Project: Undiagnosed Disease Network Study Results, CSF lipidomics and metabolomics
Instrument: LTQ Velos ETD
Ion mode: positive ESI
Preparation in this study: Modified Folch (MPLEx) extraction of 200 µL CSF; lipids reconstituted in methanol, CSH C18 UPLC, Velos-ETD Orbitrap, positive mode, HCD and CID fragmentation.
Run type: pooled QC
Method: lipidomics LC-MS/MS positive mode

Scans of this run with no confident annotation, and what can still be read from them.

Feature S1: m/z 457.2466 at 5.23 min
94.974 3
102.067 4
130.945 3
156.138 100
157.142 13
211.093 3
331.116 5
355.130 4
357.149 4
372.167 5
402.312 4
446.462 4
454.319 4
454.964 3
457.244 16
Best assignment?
Low-mass fragments fit 156.138 C9H18NO+. Candidate ion formulas, none certain: C27H34N2NaO3+ (score 0.08, explains 48%).

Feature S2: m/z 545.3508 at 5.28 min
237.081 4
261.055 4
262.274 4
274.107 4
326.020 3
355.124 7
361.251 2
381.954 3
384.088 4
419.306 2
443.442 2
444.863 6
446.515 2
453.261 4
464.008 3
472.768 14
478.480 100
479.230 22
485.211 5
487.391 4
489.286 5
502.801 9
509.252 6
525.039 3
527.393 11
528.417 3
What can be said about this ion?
Ion formula probably C31H50N2O4P+. This ion alone may not settle the call. Some main peaks are unassigned, so the spectrum may be mixed.

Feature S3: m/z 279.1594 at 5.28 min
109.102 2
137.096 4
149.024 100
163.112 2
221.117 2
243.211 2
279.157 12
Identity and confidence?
Tentatively Dibutyl phthalate, CCCCOC(=O)c1ccccc1C(=O)OCCCC or a related isomer (C16H22O4, [M+H]+). Class: Benzene and substituted derivatives.
Chance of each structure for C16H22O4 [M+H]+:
Dibutyl phthalate, CCCCOC(=O)c1ccccc1C(=O)OCCCC, p=51%
Diisobutyl phthalate, CC(C)COC(=O)c1ccccc1C(=O)OCC(C)C, p=7%
MEHP, CCCCC(CC)COC(=O)c1ccccc1C(=O)O, p=5%
not listed, p=37%
Annotated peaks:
m/z 279.157 C16H23O4+ precursor
m/z 149.024 C8H5O3+

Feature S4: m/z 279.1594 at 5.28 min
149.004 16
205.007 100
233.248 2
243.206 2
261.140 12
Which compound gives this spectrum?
Composition C16H23O4+; not identified further. This scan alone may not settle the call. Some main peaks are unassigned, so the spectrum may be mixed.

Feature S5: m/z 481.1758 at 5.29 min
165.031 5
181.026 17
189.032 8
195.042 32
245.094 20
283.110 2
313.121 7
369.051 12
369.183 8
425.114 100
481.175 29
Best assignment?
Precursor loses C4H8 to 425.114. Candidate ion formulas, none certain: C20H35O9P2+ (score 0.31, explains 100%); C25H31NaO6P+ (score 0.11, explains 100%).

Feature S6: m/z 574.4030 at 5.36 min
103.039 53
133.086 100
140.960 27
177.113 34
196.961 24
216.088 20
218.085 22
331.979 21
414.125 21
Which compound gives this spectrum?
Low-mass fragments fit 133.086 C6H13O3+, 103.039 C4H7O3+. Possible markers: 133.086 (polyethylene glycol unit).

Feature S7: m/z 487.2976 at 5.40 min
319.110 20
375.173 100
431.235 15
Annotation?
[M+H]+ of C29H43O4P; best candidate, uncertain: CC(C)(C)c1cc2c(c(C(C)(C)C)c1)OP(=O)(O)Oc1c(cc(C(C)(C)C)cc1C(C)(C)C)C2.
Chance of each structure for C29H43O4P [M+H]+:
CC(C)(C)c1cc2c(c(C(C)(C)C)c1)OP(=O)(O)Oc1c(cc(C(C)(C)C)cc1C(C)(C)C)C2, p=54%
CC(C)(C)c1ccc2c(C(C)(C)C)c1Cc1c(C(C)(C)C)ccc(c1C(C)(C)C)OP(=O)(O)O2, p=4%
COP1(=O)Oc2c(cc(C(C)(C)C)cc2C(C)(C)C)-c2cc(C(C)(C)C)cc(C(C)(C)C)c2O1, p=4%
CC(C)(C)c1cc2c(c(C(C)(C)C)c1)Cc1c(cc(C(C)(C)C)cc1C(C)(C)C)OP(=O)(O)O2, p=4%
not listed, p=34%
Annotated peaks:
m/z 431.235 C25H36O4P+
m/z 375.173 C21H28O4P+
m/z 319.110 C17H20O4P+

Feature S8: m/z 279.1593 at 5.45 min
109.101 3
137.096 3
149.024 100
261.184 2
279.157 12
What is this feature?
Tentatively Dibutyl phthalate, CCCCOC(=O)c1ccccc1C(=O)OCCCC or a related isomer (C16H22O4, [M+H]+).
Chance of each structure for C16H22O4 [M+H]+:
Dibutyl phthalate, CCCCOC(=O)c1ccccc1C(=O)OCCCC, p=52%
Diisobutyl phthalate, CC(C)COC(=O)c1ccccc1C(=O)OCC(C)C, p=7%
MEHP, CCCCC(CC)COC(=O)c1ccccc1C(=O)O, p=5%
not listed, p=36%
Annotated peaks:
m/z 279.157 C16H23O4+ precursor
m/z 149.024 C8H5O3+

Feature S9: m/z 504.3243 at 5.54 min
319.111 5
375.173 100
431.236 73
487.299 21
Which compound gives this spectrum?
Ion formula probably C29H47NO4P+.
Chance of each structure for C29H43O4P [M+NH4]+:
CC(C)(C)c1cc2c(c(C(C)(C)C)c1)OP(=O)(O)Oc1c(cc(C(C)(C)C)cc1C(C)(C)C)C2, p=47%
not listed, p=53%
Annotated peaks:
m/z 487.299 C29H44O4P+
m/z 431.236 C25H36O4P+
m/z 375.173 C21H28O4P+
m/z 319.111 C17H20O4P+

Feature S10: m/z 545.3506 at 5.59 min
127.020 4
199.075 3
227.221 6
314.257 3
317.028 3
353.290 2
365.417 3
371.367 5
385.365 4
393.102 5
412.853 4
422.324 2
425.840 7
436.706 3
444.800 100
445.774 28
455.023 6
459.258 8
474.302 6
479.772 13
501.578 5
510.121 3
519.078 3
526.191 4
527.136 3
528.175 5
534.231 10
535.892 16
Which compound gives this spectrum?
Ion formula probably C31H50N2O4P+. This ion alone may not settle the call. Some main peaks are unassigned, so the spectrum may be mixed.

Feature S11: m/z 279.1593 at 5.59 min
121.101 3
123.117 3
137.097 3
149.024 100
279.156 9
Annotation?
Tentatively Dibutyl phthalate, CCCCOC(=O)c1ccccc1C(=O)OCCCC or a related isomer (C16H22O4, [M+H]+).
Chance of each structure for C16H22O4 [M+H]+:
Dibutyl phthalate, CCCCOC(=O)c1ccccc1C(=O)OCCCC, p=51%
Diisobutyl phthalate, CC(C)COC(=O)c1ccccc1C(=O)OCC(C)C, p=7%
MEHP, CCCCC(CC)COC(=O)c1ccccc1C(=O)O, p=5%
not listed, p=37%
Annotated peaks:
m/z 149.024 C8H5O3+

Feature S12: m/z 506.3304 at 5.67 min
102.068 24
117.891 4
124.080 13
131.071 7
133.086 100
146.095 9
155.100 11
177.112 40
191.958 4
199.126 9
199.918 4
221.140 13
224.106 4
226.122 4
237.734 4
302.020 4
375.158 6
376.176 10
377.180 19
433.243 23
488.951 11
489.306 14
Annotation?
Ion formula probably C29H47NO4P+. The selected precursor is its M+2 isotope peak.

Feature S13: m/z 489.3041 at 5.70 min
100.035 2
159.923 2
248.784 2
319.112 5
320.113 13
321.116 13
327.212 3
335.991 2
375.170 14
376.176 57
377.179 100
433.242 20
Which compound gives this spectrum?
Ion formula probably C29H44O4P+. The selected precursor is its M+2 isotope peak.

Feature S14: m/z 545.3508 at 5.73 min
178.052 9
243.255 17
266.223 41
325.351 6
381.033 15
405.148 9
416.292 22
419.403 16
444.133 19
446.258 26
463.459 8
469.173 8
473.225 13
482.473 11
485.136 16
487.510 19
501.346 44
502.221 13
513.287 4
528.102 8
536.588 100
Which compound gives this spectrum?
Ion formula probably C31H50N2O4P+. This ion alone may not settle the call.

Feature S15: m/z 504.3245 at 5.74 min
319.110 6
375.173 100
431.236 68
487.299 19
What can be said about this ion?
Ion formula probably C29H47NO4P+.
Chance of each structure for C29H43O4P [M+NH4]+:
CC(C)(C)c1cc2c(c(C(C)(C)C)c1)OP(=O)(O)Oc1c(cc(C(C)(C)C)cc1C(C)(C)C)C2, p=47%
not listed, p=53%
Annotated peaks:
m/z 487.299 C29H44O4P+
m/z 431.236 C25H36O4P+
m/z 375.173 C21H28O4P+
m/z 319.110 C17H20O4P+

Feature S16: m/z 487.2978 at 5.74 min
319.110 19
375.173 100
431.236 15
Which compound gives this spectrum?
[M+H]+ of C29H43O4P; best candidate, uncertain: CC(C)(C)c1cc2c(c(C(C)(C)C)c1)OP(=O)(O)Oc1c(cc(C(C)(C)C)cc1C(C)(C)C)C2.
Chance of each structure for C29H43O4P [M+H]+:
CC(C)(C)c1cc2c(c(C(C)(C)C)c1)OP(=O)(O)Oc1c(cc(C(C)(C)C)cc1C(C)(C)C)C2, p=54%
CC(C)(C)c1ccc2c(C(C)(C)C)c1Cc1c(C(C)(C)C)ccc(c1C(C)(C)C)OP(=O)(O)O2, p=4%
COP1(=O)Oc2c(cc(C(C)(C)C)cc2C(C)(C)C)-c2cc(C(C)(C)C)cc(C(C)(C)C)c2O1, p=4%
CC(C)(C)c1cc2c(c(C(C)(C)C)c1)Cc1c(cc(C(C)(C)C)cc1C(C)(C)C)OP(=O)(O)O2, p=4%
not listed, p=34%
Annotated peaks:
m/z 431.236 C25H36O4P+
m/z 375.173 C21H28O4P+
m/z 319.110 C17H20O4P+
